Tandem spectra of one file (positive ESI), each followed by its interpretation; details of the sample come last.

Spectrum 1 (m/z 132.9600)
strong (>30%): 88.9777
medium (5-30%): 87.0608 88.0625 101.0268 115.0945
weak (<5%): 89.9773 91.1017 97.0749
Reads as inorganic or metal-containing ion. Eluted at 1.2 min.

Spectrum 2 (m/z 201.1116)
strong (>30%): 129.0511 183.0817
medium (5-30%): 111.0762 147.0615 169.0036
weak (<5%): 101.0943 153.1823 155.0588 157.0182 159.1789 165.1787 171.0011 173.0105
Ion formula probably C10H17O4+. A better scan would help confirm this. Much of the strong signal is not assigned to this ion. Eluted at 1.2 min.

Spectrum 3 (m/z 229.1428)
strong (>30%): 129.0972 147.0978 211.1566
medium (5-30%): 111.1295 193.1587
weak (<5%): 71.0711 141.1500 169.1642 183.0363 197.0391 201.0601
Ion formula probably C12H21O4+. A better scan would help confirm this. Much of the strong signal is not assigned to this ion. Eluted at 1.2 min.

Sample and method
Species: Homo sapiens
MS platform: LTQ Orbitrap Velos (Thermo Scientific)
Run details: material: maternal plasma
Data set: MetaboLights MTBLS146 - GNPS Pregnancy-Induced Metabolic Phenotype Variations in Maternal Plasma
